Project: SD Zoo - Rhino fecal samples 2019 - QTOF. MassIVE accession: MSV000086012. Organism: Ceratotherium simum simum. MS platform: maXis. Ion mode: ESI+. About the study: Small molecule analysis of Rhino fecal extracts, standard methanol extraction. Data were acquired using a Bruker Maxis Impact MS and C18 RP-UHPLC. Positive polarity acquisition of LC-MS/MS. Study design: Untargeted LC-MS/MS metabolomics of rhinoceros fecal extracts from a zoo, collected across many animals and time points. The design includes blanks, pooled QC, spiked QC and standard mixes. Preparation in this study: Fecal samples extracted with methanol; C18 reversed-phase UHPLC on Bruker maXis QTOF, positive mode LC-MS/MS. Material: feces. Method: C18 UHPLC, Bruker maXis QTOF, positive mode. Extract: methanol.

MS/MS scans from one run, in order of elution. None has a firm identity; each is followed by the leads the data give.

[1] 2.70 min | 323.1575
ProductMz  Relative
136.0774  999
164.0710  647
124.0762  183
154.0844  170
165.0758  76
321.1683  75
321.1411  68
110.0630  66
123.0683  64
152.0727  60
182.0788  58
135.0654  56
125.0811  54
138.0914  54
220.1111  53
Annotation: Best ion formula, uncertain: C16H23N2O5+. This scan alone may not settle the call. Confidence 0.64.
Annotated peaks: 124.0762 C7H10NO+ (C9H13NO4 lost); 135.0654 C5H11O4+ (C11H12N2O lost); 136.0774 C8H10NO+ (C8H13NO4 lost); 138.0914 C8H12NO+ (C8H11NO4 lost); 164.0710 C9H10NO2+ (C7H13NO3 lost)

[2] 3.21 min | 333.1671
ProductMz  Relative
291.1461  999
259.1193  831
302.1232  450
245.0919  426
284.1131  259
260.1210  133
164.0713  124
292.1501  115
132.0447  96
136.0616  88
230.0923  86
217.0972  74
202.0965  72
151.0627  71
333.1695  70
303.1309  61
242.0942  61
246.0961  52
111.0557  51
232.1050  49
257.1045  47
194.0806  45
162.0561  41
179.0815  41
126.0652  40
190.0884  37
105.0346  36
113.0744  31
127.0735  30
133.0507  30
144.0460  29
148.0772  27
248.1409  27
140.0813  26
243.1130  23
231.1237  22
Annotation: Best ion formula, uncertain: C15H21N6O3+. Confidence 0.71.
Annotated peaks: 111.0557 C5H7N2O+; 132.0447 C8H6NO+; 136.0616 C5H6N5+ (C10H15NO3 lost); 151.0627 C6H7N4O+ (C9H14N2O2 lost); 162.0561 C9H8NO2+ (C6H13N5O lost); 164.0713 C9H10NO2+ (C6H11N5O lost); 179.0815 C9H11N2O2+ (C6H10N4O lost); 217.0972 C12H13N2O2+ (C3H8N4O lost); 230.0923 C12H12N3O2+ (C3H9N3O lost); 242.0942 C13H12N3O2+ (C2H9N3O lost); 245.0919 C13H13N2O3+ (C2H8N4 lost); 257.1045 C13H13N4O2+ (C2H8N2O lost); 259.1193 C13H15N4O2+ (C2H6N2O lost); 284.1131 C14H14N5O2+ (CH7NO lost); 291.1461 C14H19N4O3+ (CH2N2 lost); 302.1232 C14H16N5O3+ (CH5N lost); 333.1695 C15H21N6O3+ (precursor)

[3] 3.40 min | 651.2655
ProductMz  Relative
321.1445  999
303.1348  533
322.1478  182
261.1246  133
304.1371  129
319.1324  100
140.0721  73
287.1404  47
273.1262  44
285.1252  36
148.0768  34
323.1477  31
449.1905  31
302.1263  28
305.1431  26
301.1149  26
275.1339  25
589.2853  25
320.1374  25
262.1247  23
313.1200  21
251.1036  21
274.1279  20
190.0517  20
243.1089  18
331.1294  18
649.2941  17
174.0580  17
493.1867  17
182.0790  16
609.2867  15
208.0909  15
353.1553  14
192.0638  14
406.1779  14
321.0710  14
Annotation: Best ion formula, uncertain: C33H39N4O10+. Confidence 0.64.
Annotated peaks: 140.0721 C7H10NO2+; 261.1246 C14H17N2O3+; 287.1404 C16H19N2O3+; 303.1348 C16H19N2O4+

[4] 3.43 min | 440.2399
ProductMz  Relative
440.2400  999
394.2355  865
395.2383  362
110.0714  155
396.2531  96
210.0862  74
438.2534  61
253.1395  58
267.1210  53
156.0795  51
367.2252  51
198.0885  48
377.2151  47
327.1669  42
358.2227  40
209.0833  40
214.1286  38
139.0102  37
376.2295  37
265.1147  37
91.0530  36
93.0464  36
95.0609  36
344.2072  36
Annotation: C21H34N3O7+; most likely C21H33N3O7 as [M+H]+. No structure assigned. Confidence 0.83.
Annotated peaks: 91.0530 C7H7+; 93.0464 C5H5N2+; 95.0609 C5H7N2+; 110.0714 C5H8N3+; 198.0885 C8H12N3O3+; 210.0862 C9H12N3O3+; 253.1395 C9H21N2O6+ (C12H13NO lost); 344.2072 C17H30NO6+ (C4H4N2O lost); 358.2227 C18H32NO6+ (C3H2N2O lost); 367.2252 C19H31N2O5+ (C2H3NO2 lost); 394.2355 C20H32N3O5+ (CH2O2 lost); 396.2531 C20H34N3O5+ (CO2 lost); 440.2400 C21H34N3O7+ (precursor)

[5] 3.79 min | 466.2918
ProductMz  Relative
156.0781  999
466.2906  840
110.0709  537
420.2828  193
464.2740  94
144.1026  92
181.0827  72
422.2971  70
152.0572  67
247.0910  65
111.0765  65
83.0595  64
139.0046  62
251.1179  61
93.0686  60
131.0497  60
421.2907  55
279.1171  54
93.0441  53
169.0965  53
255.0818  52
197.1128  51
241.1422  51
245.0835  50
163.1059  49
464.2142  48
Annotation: Best ion formula, uncertain: C24H40N3O6+. Confidence 0.62.
Annotated peaks: 83.0595 C4H7N2+; 93.0441 C5H5N2+; 110.0709 C5H8N3+; 131.0497 C9H7O+; 144.1026 C7H14NO2+; 152.0572 C4H10NO5+; 156.0781 C6H10N3O2+; 169.0965 C8H13N2O2+; 181.0827 C5H13N2O5+; 197.1128 C6H17N2O5+; 245.0835 C14H13O4+; 247.0910 C9H15N2O6+; 251.1179 C16H15N2O+; 255.0818 C19H11O+; 466.2906 C24H40N3O6+ (precursor)

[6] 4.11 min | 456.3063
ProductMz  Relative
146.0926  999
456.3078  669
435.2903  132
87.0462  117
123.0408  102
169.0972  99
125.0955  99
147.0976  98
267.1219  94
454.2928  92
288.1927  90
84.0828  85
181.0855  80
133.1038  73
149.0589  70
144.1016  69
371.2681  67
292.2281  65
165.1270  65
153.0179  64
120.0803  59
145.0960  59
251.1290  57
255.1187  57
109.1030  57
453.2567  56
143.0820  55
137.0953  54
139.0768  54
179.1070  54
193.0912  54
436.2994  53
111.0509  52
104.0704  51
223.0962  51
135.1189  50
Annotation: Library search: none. Formula: undetermined. By mass alone: 109.1030 C8H13+, 104.0704 C4H10NO2+.

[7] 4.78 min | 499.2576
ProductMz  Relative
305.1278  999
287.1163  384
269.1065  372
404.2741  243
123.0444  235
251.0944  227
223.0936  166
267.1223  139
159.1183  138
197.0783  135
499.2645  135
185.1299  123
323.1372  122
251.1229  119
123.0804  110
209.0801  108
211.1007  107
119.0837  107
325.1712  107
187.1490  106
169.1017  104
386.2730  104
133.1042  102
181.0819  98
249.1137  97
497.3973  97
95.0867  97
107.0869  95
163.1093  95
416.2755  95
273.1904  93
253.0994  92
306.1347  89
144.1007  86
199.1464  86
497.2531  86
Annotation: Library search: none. Formula: undetermined. By mass alone: 159.1183 C12H15+, 107.0869 C8H11+, 95.0867 C7H11+.

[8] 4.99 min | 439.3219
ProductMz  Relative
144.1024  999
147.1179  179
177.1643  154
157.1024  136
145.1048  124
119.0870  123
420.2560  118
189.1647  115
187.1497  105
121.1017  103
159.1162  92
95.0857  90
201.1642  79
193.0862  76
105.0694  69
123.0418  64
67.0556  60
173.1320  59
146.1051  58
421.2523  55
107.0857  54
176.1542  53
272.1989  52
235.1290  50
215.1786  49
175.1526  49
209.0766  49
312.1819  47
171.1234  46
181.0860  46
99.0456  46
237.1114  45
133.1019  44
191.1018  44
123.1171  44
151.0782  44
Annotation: Best ion formula, uncertain: C29H43O3+. Much of the strong signal is not assigned to this ion.

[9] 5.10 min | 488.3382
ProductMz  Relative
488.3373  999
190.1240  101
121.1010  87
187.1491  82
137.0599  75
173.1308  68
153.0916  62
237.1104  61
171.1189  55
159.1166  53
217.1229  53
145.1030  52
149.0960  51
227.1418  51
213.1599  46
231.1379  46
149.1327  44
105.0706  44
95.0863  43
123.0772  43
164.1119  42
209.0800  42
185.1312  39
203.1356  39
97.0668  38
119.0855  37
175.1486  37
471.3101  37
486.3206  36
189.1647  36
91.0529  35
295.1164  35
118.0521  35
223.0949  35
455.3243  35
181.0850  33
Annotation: Best ion formula, uncertain: C29H46NO5+. Confidence 0.57.
Annotated peaks: 95.0863 C7H11+; 105.0706 C8H9+; 119.0855 C9H11+; 121.1010 C9H13+; 145.1030 C11H13+; 149.0960 C10H13O+; 149.1327 C11H17+; 153.0916 C9H13O2+; 159.1166 C12H15+; 171.1189 C13H15+; 175.1486 C13H19+; 181.0850 C10H13O3+; 187.1491 C14H19+; 189.1647 C14H21+; 190.1240 C12H16NO+; 217.1229 C14H17O2+; 227.1418 C16H19O+; 231.1379 C15H19O2+; 471.3101 C29H43O5+ (NH3 lost); 488.3373 C29H46NO5+ (precursor)

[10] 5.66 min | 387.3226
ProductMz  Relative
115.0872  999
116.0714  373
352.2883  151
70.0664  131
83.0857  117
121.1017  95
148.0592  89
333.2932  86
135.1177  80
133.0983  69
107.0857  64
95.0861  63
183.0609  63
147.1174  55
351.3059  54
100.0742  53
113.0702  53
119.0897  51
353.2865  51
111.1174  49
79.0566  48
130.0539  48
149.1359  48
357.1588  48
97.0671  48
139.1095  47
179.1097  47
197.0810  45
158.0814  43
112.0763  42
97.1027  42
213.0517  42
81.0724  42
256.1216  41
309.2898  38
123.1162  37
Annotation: C21H43N2O4+; most likely C21H42N2O4 as [M+H]+. No structure assigned. Likely class: Carboxylic acids and derivatives. Confidence 0.83.
Annotated peaks: 70.0664 C4H8N+; 83.0857 C6H11+; 95.0861 C7H11+; 97.1027 C7H13+; 107.0857 C8H11+; 111.1174 C8H15+; 112.0763 C6H10NO+; 113.0702 C5H9N2O+; 115.0872 C5H11N2O+; 116.0714 C5H10NO2+; 121.1017 C9H13+; 133.0983 C5H13N2O2+; 135.1177 C10H15+; 147.1174 C11H15+; 158.0814 C7H12NO3+; 333.2932 C21H37N2O+ (3 H2O lost); 352.2883 C21H38NO3+ (H2O + NH3 lost)

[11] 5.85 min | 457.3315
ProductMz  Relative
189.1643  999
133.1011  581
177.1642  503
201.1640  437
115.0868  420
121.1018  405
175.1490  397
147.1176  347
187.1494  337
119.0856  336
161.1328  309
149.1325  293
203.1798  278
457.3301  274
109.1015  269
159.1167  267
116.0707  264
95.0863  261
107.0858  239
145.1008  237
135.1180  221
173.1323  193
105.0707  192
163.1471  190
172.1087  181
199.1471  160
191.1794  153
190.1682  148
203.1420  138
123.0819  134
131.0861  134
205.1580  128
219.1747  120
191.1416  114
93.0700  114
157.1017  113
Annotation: C29H45O4+; most likely C29H44O4 as [M+H]+. No structure assigned. Confidence 0.76.
Annotated peaks: 93.0700 C7H9+; 95.0863 C7H11+; 105.0707 C8H9+; 107.0858 C8H11+; 109.1015 C8H13+; 119.0856 C9H11+; 121.1018 C9H13+; 123.0819 C8H11O+; 131.0861 C10H11+; 133.1011 C10H13+; 135.1180 C10H15+; 145.1008 C11H13+; 147.1176 C11H15+; 149.1325 C11H17+; 157.1017 C12H13+; 159.1167 C12H15+; 161.1328 C12H17+; 163.1471 C12H19+; 173.1323 C13H17+; 175.1490 C13H19+; 177.1642 C13H21+; 187.1494 C14H19+; 189.1643 C14H21+; 191.1794 C14H23+; 199.1471 C15H19+; 201.1640 C15H21+; 203.1420 C14H19O+; 203.1798 C15H23+; 205.1580 C14H21O+; 219.1747 C15H23O+; 457.3301 C29H45O4+ (precursor)

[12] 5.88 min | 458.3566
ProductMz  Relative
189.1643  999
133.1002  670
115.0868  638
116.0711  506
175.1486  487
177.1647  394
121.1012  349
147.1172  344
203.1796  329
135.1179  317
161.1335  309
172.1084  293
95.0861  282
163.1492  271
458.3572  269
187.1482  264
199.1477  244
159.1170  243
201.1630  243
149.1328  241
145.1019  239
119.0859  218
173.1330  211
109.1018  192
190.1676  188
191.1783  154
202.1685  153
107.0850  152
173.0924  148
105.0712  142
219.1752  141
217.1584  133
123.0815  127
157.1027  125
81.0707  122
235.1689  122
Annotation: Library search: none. Formula: undetermined. By mass alone: 163.1492 C12H19+, 161.1335 C12H17+, 145.1019 C11H13+, 135.1179 C10H15+, 119.0859 C9H11+, 116.0711 C5H10NO2+, 115.0868 C5H11N2O+, 109.1018 C8H13+, 105.0712 C8H9+, 95.0861 C7H11+, 81.0707 C6H9+.

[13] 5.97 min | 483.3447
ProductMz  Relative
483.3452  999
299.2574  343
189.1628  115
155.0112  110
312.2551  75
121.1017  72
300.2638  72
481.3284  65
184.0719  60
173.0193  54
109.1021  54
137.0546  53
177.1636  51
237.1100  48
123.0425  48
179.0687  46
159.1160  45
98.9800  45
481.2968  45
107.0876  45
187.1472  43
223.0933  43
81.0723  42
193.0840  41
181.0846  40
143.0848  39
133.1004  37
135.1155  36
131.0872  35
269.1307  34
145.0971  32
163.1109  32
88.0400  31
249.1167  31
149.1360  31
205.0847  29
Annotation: C29H48NaO4+; most likely C29H48O4 as [M+Na]+. No structure assigned. Another ion of the same compound would help confirm this. Confidence 0.73.
Annotated peaks: 109.1021 C8H13+; 121.1017 C9H13+; 131.0872 C10H11+; 179.0687 C8H12NaO3+; 181.0846 C8H14NaO3+; 193.0840 C9H14NaO3+; 223.0933 C10H16NaO4+; 299.2574 C18H35O3+ (C11H13NaO lost); 483.3452 C29H48NaO4+ (precursor)

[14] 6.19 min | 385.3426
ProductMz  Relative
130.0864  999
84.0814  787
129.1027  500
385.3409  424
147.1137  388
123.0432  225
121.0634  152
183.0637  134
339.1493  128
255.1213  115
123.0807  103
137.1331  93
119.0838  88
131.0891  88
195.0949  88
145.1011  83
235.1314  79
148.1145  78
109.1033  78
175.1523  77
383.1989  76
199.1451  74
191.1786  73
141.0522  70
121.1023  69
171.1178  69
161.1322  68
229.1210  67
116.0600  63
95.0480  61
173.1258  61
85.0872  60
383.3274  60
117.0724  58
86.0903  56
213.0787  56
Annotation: [M+H]+ of C22H44N2O3; a weak lead is Lys-C16:0, CCCCCCCCCCCCCCCC(=O)NC(CCCCN)C(=O)O or something close to it. Likely class: Carboxylic acids and derivatives. Confidence 0.58.
Annotated peaks: 84.0814 C5H10N+; 95.0480 C6H7O+; 121.1023 C9H13+; 123.0807 C8H11O+; 129.1027 C6H13N2O+; 130.0864 C6H12NO2+; 137.1331 C10H17+; 145.1011 C11H13+; 147.1137 C6H15N2O2+; 161.1322 C12H17+; 171.1178 C13H15+; 191.1786 C14H23+ (C8H22N2O3 lost); 199.1451 C10H19N2O2+ (C12H26O lost); 385.3409 C22H45N2O3+ (precursor)
Possible structures for C22H44N2O3 [M+H]+ (probability): Lys-C16:0, CCCCCCCCCCCCCCCC(=O)NC(CCCCN)C(=O)O 0.15; 2-amino-6-(hexadecanoylamino)hexanoic acid, CCCCCCCCCCCCCCCC(=O)NCCCCC(N)C(=O)O 0.11; none of these 0.74

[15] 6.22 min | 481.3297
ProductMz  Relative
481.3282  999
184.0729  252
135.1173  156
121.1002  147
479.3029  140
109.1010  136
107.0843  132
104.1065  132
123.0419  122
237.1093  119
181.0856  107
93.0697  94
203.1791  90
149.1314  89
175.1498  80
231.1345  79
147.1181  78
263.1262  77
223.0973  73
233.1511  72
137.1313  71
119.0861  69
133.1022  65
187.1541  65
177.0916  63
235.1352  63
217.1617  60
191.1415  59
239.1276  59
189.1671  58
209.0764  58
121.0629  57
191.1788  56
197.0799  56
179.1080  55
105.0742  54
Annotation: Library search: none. Formula: undetermined. By mass alone: 147.1181 C11H15+, 135.1173 C10H15+, 133.1022 C10H13+, 119.0861 C9H11+, 104.1065 C5H14NO+. Commonly read as 104.1065 (choline), though other structures fit.

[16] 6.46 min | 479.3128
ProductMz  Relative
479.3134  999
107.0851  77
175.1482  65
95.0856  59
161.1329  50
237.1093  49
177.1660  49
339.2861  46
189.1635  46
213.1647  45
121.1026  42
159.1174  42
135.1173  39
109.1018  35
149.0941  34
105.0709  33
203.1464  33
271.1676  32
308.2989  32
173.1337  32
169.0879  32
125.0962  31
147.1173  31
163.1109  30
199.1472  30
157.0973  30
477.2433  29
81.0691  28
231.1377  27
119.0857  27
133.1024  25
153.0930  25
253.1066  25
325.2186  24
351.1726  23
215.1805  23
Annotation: C29H44NaO4+; most likely C29H44O4 as [M+Na]+. No structure assigned. Another ion of the same compound would help confirm this. Confidence 0.75.
Annotated peaks: 95.0856 C7H11+; 105.0709 C8H9+; 107.0851 C8H11+; 109.1018 C8H13+; 119.0857 C9H11+; 121.1026 C9H13+; 125.0962 C8H13O+; 133.1024 C10H13+; 135.1173 C10H15+; 147.1173 C11H15+; 149.0941 C8H14NaO+; 153.0930 C9H13O2+; 159.1174 C12H15+; 161.1329 C12H17+; 169.0879 C9H13O3+; 173.1337 C13H17+; 175.1482 C13H19+; 177.1660 C13H21+; 213.1647 C16H21+; 215.1805 C16H23+; 325.2186 C22H29O2+ (C7H15NaO2 lost); 479.3134 C29H44NaO4+ (precursor)
